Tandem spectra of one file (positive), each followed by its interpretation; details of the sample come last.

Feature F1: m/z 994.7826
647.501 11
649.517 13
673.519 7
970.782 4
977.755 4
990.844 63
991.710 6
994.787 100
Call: Composition C65H104NO6+; not identified further. tR 607 s.

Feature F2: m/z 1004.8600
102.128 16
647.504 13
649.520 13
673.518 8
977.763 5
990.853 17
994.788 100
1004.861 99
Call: Ion formula probably C65H114NO6+. tR 607 s.

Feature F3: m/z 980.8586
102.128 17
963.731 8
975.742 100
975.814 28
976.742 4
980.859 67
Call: Ion formula probably C63H114NO6+. A better scan would help confirm this. Some main peaks are unassigned, so the spectrum may be mixed. tR 609 s.

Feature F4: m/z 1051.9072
184.074 15 C5H15NO4P+
649.520 5
675.535 1 C38H76O7P+
769.662 1 C45H90N2O5P+
795.676 2 C47H92N2O5P+
979.775 1
996.805 11
997.804 1
1033.926 1
1051.917 100 C63H124N2O7P+ precursor
Call: Ion formula probably C63H124N2O7P+. tR 610 s.

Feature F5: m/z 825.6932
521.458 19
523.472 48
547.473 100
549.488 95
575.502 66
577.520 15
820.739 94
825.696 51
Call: Likely formula C51H94O6 ([M+Na]+, ion C51H94NaO6+). Confidence 0.73. tR 613 s.

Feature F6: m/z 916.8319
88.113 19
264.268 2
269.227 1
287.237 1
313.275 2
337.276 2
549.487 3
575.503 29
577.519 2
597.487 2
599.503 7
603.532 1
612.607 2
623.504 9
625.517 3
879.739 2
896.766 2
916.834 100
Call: Likely formula C58H106O6 ([M+NH4]+, ion C58H110NO6+). tR 614 s.

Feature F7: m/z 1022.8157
647.501 3 C43H67O4+
675.532 11 C45H71O4+
701.551 8 C47H73O4+
916.844 4
951.742 76 C63H99O6+
951.812 34 C65H107O4+
952.743 4
1005.788 4 C67H105O6+
1022.818 100 C67H108NO6+ precursor
Call: Ion formula probably C67H108NO6+. tR 615 s.

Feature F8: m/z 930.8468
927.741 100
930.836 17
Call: Composition C59H112NO6+; not identified further. A better scan would help confirm this. Some main peaks are unassigned, so the spectrum may be mixed. tR 616 s.

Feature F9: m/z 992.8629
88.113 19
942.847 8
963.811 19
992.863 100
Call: Ion formula probably C64H114NO6+. A better scan would help confirm this. tR 617 s.

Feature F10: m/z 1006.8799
102.129 20
992.860 100 C64H114NO6+
1006.877 64 C65H116NO6+ precursor
Call: Ion formula probably C65H116NO6+. A better scan would help confirm this. Confidence 0.79. tR 617 s.

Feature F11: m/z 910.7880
287.238 2 C20H31O+
339.290 1 C21H39O3+
575.503 4 C37H67O4+
577.515 1
587.504 1 C38H67O4+
589.519 23 C38H69O4+
599.503 2 C39H67O4+
600.506 6
601.514 12
602.523 9
603.526 12 C38H69NO4+•
611.503 4 C40H67O4+
613.519 3 C40H69O4+
623.505 2 C41H67O4+
625.519 4 C41H69O4+
627.528 1
637.519 2 C42H69O4+
883.765 3 C56H101NO6+•
892.846 3
893.758 7 C58H101O6+
900.788 2
910.786 100 C58H104NO6+ precursor
Call: Ion formula probably C58H104NO6+. Class: Glycerolipids. Confidence 0.89. tR 619 s.

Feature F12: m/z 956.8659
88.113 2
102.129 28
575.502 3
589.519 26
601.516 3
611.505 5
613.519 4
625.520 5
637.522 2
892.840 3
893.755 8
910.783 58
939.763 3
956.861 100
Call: Ion formula probably C61H114NO6+. tR 619 s.

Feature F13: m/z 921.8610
311.238 6 C22H31O+
313.253 5 C22H33O+
313.272 5
575.504 88 C37H67O4+
577.520 87 C37H69O4+
599.501 5 C39H67O4+
601.518 12 C39H69O4+
623.505 21
625.520 14 C41H69O4+
649.520 40
903.742 100
904.748 5
905.759 25
921.855 7 C62H113O4+ precursor
Call: Ion formula probably C62H113O4+. A better scan would help confirm this. Confidence 0.68. tR 621 s.

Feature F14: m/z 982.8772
102.129 35
969.733 17
969.869 67 C62H115NO6+•
982.878 100 C63H116NO6+ precursor
Call: Ion formula probably C63H116NO6+. Confidence 0.51. tR 622 s.

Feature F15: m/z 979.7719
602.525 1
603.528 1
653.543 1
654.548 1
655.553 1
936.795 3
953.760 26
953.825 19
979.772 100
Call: Ion formula probably C63H104NaO6+. This ion alone may not settle the call. tR 624 s.

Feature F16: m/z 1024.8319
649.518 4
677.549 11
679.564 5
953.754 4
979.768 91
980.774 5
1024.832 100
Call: Composition C67H110NO6+; not identified further. tR 625 s.

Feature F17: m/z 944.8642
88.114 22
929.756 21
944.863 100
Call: Ion formula probably C60H114NO6+. tR 629 s.

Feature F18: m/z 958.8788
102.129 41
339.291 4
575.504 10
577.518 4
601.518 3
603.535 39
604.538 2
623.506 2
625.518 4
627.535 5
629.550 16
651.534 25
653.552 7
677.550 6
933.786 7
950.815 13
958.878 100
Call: Composition C61H116NO6+; not identified further. tR 630 s.

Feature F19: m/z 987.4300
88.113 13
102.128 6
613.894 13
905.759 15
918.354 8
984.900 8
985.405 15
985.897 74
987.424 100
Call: By mass alone: 102.128 C6H16N+, 88.113 C5H14N+. No confident formula. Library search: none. tR 633 s.

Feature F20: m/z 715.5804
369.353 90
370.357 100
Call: Ranked ion formulas (unconfirmed): C40H79N2O8+ (score 0.14, explains 96%). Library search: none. tR 634 s.

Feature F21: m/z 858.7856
559.505 4
561.525 53 C37H69O3+
563.541 8 C37H71O3+
577.520 100 C37H69O4+
599.501 7
841.769 16 C55H101O5+
858.795 50 C55H104NO5+ precursor
Call: Ion formula probably C55H104NO5+. Confidence 0.70. tR 641 s.

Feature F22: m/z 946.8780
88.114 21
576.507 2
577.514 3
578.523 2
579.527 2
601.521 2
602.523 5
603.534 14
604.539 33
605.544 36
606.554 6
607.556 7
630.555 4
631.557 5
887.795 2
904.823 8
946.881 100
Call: Ion formula probably C60H116NO6+. tR 642 s.

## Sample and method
Source: Mus musculus
Study design: Mouse dams were fed control, Mediterranean or Western high-fat diets, with or without bisphenol A, before and during pregnancy and lactation. Offspring were weaned onto control diet and their plasma was profiled by untargeted LC-MS at 10 months. The study asks whether prenatal diet affects metabolic programming.
Treatment: maternal control diet plus BPA
Material: plasma
Time: 10 months
Title: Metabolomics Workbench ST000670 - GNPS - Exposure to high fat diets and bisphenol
